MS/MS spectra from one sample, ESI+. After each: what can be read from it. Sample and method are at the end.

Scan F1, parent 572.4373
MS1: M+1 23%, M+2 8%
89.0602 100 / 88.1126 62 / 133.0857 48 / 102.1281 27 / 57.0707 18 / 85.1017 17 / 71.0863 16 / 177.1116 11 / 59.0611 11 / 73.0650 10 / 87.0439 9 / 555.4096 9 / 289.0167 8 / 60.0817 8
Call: Composition C28H62NO10+; not identified further. Class: Organooxygen compounds. This scan alone may not settle the call. Retention time: 1034 s. CE 40.
Annotated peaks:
57.0707: C4H9+
71.0863: C5H11+
73.0650: C4H9O+
85.1017: C6H13+
87.0439: C4H7O2+
89.0602: C4H9O2+
133.0857: C6H13O3+
177.1116: C8H17O4+
555.4096: C28H59O10+ (NH3 lost)

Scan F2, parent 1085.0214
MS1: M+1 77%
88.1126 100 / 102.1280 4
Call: Ion formula probably C70H134NO6+. Retention time: 1042 s. CE 40.

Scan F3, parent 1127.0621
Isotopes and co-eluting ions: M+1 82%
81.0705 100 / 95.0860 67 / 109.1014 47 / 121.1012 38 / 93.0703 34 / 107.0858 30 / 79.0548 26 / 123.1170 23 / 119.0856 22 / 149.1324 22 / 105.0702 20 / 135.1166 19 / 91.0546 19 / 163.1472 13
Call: Ion formula probably C80H136NO+. Retention time: 1033 s. CE 40.
Annotated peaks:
79.0548: C6H7+
81.0705: C6H9+
91.0546: C7H7+
93.0703: C7H9+
95.0860: C7H11+
105.0702: C8H9+
107.0858: C8H11+
109.1014: C8H13+
119.0856: C9H11+
121.1012: C9H13+
123.1170: C9H15+
135.1166: C10H15+
149.1324: C11H17+
Ranked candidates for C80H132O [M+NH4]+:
Dolichol-16, CC(C)=CCCC(C)=CCCC(C)=CCCC(C)=CCCC(C)=CCCC(C)=CCCC(C)=CCCC(C)=CCCC(C)=CCCC(C)=CCCC(C)=CCCC(C)=CCCC(C)=CCCC(C)=CCCC(C)=CCCC(C)CCO, p=0.29
something else, p=0.71

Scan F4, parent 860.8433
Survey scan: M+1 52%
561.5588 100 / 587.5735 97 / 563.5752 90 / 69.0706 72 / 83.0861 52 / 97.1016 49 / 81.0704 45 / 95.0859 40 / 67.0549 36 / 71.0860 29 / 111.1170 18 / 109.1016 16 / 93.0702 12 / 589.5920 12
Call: Small ions: 111.1170 C8H15+, 109.1016 C8H13+, 97.1016 C7H13+, 95.0859 C7H11+, 93.0702 C7H9+, 83.0861 C6H11+, 81.0704 C6H9+, 71.0860 C5H11+, 69.0706 C5H9+, 67.0549 C5H7+. No formula scored well. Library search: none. Retention time: 1029 s. CE 40.

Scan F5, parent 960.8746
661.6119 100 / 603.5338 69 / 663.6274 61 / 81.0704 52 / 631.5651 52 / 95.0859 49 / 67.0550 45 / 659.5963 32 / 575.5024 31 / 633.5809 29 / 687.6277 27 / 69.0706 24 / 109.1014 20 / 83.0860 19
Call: Ion formula probably C61H116NO6+. The spectrum may be mixed. Retention time: 1028 s. CE 40.

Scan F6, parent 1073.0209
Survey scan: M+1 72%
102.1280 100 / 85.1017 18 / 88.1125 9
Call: Ion formula probably C69H134NO6+. Retention time: 1041 s. CE 40.
Annotated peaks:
85.1017: C6H13+

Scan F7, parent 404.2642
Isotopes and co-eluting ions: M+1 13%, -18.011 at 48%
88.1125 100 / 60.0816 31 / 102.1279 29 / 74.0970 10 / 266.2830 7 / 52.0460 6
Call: Candidate ion formulas, none certain: C20H38NO7+, score 0.76. Assuming C20H38NO7+: fragment formulas: 102.1279 C6H16N+, 88.1125 C5H14N+, 74.0970 C4H12N+, 60.0816 C3H10N+. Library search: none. Retention time: 1042 s. CE 40.

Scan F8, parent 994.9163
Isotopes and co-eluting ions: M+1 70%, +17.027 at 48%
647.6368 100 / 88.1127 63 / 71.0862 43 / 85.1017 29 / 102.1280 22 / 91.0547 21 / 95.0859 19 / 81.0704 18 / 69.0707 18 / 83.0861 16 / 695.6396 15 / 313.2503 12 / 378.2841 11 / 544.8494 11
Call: Ion formula probably C65H120NO5+. Another ion of the same compound would help confirm this. Retention time: 1030 s. CE 40.
Annotated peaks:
69.0707: C5H9+
71.0862: C5H11+
81.0704: C6H9+
83.0861: C6H11+
85.1017: C6H13+
88.1127: C5H14N+
91.0547: C7H7+
95.0859: C7H11+
102.1280: C6H16N+
647.6368: C43H83O3+
695.6396: C47H83O3+

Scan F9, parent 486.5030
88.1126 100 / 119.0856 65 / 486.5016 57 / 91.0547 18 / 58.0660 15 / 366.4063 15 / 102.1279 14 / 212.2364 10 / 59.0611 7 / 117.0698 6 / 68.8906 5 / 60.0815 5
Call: Candidate ion formulas, none certain: C34H64N+, score 0.87. Assuming C34H64N+: assigned ions: 119.0856 C9H11+, 117.0698 C9H9+, 102.1279 C6H16N+, 91.0547 C7H7+, 88.1126 C5H14N+, 60.0815 C3H10N+, 58.0660 C3H8N+. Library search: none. The spectrum may be mixed. Retention time: 1028 s. CE 40.

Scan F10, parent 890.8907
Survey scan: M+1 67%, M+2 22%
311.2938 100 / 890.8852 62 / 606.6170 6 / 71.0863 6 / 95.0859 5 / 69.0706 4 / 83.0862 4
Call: Small ions: 95.0859 C7H11+, 71.0863 C5H11+. No formula scored well. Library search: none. Retention time: 1054 s. CE 40.

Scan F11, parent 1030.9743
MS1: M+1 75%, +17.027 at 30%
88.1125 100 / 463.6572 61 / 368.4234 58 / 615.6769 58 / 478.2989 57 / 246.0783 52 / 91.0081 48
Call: Ion formula probably C66H128NO6+. Retention time: 1040 s. CE 40.

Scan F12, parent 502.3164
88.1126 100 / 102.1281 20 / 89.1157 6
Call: Ion formula probably C29H44NO6+. This spectrum alone may not be enough to confirm it. The spectrum may be mixed. Retention time: 1053 s. CE 40.

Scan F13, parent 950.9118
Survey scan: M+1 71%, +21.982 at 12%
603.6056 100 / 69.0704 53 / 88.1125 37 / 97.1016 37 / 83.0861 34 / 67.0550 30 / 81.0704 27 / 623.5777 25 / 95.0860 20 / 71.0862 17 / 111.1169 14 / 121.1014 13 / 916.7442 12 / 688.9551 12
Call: Ion formula probably C60H120NO6+. This scan alone may not settle the call. Retention time: 1028 s. CE 40.
Annotated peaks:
67.0550: C5H7+
69.0704: C5H9+
71.0862: C5H11+
81.0704: C6H9+
83.0861: C6H11+
95.0860: C7H11+
97.1016: C7H13+
111.1169: C8H15+
121.1014: C9H13+
603.6056: C41H79O2+

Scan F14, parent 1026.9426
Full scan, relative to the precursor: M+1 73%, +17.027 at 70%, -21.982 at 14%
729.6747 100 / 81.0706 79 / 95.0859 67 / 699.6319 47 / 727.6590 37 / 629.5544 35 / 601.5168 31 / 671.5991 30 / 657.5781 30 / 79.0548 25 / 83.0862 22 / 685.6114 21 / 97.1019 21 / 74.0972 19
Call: Ion formula probably C66H124NO6+. Retention time: 1033 s. CE 40.
Annotated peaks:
79.0548: C6H7+
81.0706: C6H9+
83.0862: C6H11+
95.0859: C7H11+
97.1019: C7H13+
629.5544: C41H73O4+
671.5991: C44H79O4+
685.6114: C45H81O4+
699.6319: C46H83O4+
727.6590: C48H87O4+
729.6747: C48H89O4+

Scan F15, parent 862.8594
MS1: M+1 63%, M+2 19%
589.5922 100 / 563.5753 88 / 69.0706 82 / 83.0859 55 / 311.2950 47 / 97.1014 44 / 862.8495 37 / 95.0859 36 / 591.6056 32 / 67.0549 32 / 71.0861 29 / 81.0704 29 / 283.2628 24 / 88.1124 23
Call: Small ions: 97.1014 C7H13+, 95.0859 C7H11+, 88.1124 C5H14N+, 83.0859 C6H11+, 81.0704 C6H9+, 71.0861 C5H11+, 69.0706 C5H9+, 67.0549 C5H7+. No formula scored well. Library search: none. Retention time: 1045 s. CE 40.

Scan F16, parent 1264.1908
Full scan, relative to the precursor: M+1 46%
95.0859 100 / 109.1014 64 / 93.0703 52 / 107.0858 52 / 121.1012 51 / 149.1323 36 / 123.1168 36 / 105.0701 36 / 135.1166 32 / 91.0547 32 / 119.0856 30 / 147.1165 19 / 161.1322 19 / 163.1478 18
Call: Small ions: 161.1322 C12H17+, 149.1323 C11H17+, 147.1165 C11H15+, 135.1166 C10H15+, 123.1168 C9H15+, 121.1012 C9H13+, 119.0856 C9H11+, 109.1014 C8H13+, 107.0858 C8H11+, 105.0701 C8H9+, 95.0859 C7H11+, 93.0703 C7H9+, 91.0547 C7H7+. No formula scored well. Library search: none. Retention time: 1060 s. CE 40.

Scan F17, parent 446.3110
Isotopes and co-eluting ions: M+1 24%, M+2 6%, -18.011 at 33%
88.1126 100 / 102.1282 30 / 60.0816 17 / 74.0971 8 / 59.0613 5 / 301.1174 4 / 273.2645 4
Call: Small ions: 102.1282 C6H16N+, 88.1126 C5H14N+, 74.0971 C4H12N+, 60.0816 C3H10N+, 59.0613 C2H7N2+. No formula scored well. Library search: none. Retention time: 1049 s. CE 40.

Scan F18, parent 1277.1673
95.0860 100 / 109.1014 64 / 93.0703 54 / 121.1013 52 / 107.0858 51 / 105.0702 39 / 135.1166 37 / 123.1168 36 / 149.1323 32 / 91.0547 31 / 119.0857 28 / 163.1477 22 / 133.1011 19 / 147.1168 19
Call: Small ions: 149.1323 C11H17+, 147.1168 C11H15+, 135.1166 C10H15+, 133.1011 C10H13+, 123.1168 C9H15+, 121.1013 C9H13+, 119.0857 C9H11+, 109.1014 C8H13+, 107.0858 C8H11+, 105.0702 C8H9+, 95.0860 C7H11+, 93.0703 C7H9+, 91.0547 C7H7+. No formula scored well. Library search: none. Retention time: 1060 s. CE 40.

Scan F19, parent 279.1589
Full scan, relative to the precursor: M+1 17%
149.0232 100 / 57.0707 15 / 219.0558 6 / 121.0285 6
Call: [M+H]+ of C16H22O4; probably Dibutyl phthalate, CCCCOC(=O)c1ccccc1C(=O)OCCCC or a near isomer. Class: Benzene and substituted derivatives. Retention time: 1043 s. CE 40.
Annotated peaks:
57.0707: C4H9+
121.0285: C7H5O2+
149.0232: C8H5O3+
Ranked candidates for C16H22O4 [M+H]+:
Dibutyl phthalate, CCCCOC(=O)c1ccccc1C(=O)OCCCC, p=0.82
Diisobutyl phthalate, CC(C)COC(=O)c1ccccc1C(=O)OCC(C)C, p=0.06
something else, p=0.12

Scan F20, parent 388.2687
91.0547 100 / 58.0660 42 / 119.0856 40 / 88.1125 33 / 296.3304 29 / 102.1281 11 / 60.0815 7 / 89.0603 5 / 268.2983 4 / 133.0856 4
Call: Candidate ion formulas, none certain: C20H38NO6+, score 0.84; C21H42NOS2+, score 0.13. Assuming C20H38NO6+: peaks explained: 133.0856 C6H13O3+, 119.0856 C9H11+, 102.1281 C6H16N+, 91.0547 C7H7+, 89.0603 C4H9O2+, 88.1125 C5H14N+, 60.0815 C3H10N+, 58.0660 C3H8N+. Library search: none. The spectrum may be mixed. Retention time: 1028 s. CE 40.

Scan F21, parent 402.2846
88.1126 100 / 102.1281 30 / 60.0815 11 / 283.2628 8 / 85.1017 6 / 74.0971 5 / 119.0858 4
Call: Ion formula probably C21H40NO6+. The spectrum may be mixed. Retention time: 1061 s. CE 40.
Annotated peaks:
60.0815: C3H10N+
74.0971: C4H12N+
85.1017: C6H13+
88.1126: C5H14N+
102.1281: C6H16N+
119.0858: C9H11+
283.2628: C18H35O2+

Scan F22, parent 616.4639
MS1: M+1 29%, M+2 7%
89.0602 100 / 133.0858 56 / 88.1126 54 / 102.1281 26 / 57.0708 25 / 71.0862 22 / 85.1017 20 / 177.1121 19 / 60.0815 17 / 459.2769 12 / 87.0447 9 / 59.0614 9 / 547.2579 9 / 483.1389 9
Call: Ion formula probably C30H66NO11+. Retention time: 1044 s. CE 40.
Annotated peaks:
57.0708: C4H9+
71.0862: C5H11+
85.1017: C6H13+
87.0447: C4H7O2+
89.0602: C4H9O2+
133.0858: C6H13O3+
177.1121: C8H17O4+

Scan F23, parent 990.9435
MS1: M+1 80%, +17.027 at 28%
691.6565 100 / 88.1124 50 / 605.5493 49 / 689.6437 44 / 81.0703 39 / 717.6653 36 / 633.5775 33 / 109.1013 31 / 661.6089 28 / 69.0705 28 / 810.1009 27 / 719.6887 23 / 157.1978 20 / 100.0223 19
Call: Composition C63H124NO6+; not identified further. Class: Glycerolipids. Retention time: 1055 s. CE 40.
Annotated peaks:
69.0705: C5H9+
81.0703: C6H9+
109.1013: C8H13+
605.5493: C39H73O4+
689.6437: C45H85O4+
717.6653: C46H87NO4+•

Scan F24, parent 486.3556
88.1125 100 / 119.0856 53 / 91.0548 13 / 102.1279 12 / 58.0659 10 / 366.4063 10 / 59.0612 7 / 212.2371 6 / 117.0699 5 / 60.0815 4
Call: Small ions: 119.0856 C9H11+, 102.1279 C6H16N+, 91.0548 C7H7+, 88.1125 C5H14N+, 59.0612 C2H7N2+, 58.0659 C3H8N+. Candidate ion formulas, none certain: C30H48NO4+, score 0.36. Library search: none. The spectrum may be mixed. Retention time: 1030 s. CE 40.

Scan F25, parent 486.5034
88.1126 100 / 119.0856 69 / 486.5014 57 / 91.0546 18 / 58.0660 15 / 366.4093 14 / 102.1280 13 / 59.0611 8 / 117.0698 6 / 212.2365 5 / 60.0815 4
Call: Candidate ion formulas, none certain: C34H64N+, score 0.85. Assuming C34H64N+: main product ions: 366.4093 C25H52N+, 119.0856 C9H11+, 117.0698 C9H9+, 102.1280 C6H16N+, 91.0546 C7H7+, 88.1126 C5H14N+, 60.0815 C3H10N+, 58.0660 C3H8N+. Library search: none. The spectrum may be mixed. Retention time: 1050 s. CE 40.

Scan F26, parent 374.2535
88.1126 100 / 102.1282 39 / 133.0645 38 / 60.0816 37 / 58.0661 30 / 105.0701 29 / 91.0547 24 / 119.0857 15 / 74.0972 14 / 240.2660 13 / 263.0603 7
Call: Ion formula probably C19H36NO6+. The spectrum may be mixed. Retention time: 1038 s. CE 40.
Annotated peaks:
58.0661: C3H8N+
60.0816: C3H10N+
74.0972: C4H12N+
88.1126: C5H14N+
91.0547: C7H7+
102.1282: C6H16N+
105.0701: C8H9+
119.0857: C9H11+
133.0645: C9H9O+

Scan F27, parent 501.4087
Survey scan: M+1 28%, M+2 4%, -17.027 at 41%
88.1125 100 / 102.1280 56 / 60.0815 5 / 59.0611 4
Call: Ion formula probably C24H57N2O8+. Another ion of the same compound would help confirm this. Retention time: 1037 s. CE 40.
Annotated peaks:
59.0611: C2H7N2+
60.0815: C3H10N+
88.1125: C5H14N+
102.1280: C6H16N+

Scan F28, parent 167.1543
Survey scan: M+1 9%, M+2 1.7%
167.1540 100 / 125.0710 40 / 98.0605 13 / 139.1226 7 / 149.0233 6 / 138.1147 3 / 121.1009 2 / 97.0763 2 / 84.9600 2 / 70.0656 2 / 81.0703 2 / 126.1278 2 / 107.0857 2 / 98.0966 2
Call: Ion formula probably C10H19N2+. Retention time: 1055 s. CE 40.

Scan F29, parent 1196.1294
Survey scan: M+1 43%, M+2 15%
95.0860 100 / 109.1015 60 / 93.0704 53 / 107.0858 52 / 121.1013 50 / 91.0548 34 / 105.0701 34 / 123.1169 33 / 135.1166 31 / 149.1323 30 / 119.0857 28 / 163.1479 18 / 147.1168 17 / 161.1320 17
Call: Small ions: 163.1479 C12H19+, 149.1323 C11H17+, 147.1168 C11H15+, 135.1166 C10H15+, 123.1169 C9H15+, 121.1013 C9H13+, 119.0857 C9H11+, 109.1015 C8H13+, 107.0858 C8H11+, 105.0701 C8H9+, 95.0860 C7H11+, 93.0704 C7H9+, 91.0548 C7H7+. No formula scored well. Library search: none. Retention time: 1046 s. CE 40.

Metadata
Organism: Mus musculus
Mass spectrometer: Thermo Q Exactive Plus Orbitrap
Method: positive ion mode, reversed phase C18
Treatment: sham surgery (control)
Time: 2 weeks post-surgery
Genotype: Fgf21 floxed control (wild type)
Material: heart
Sample metadata: surgery: Sham
Study: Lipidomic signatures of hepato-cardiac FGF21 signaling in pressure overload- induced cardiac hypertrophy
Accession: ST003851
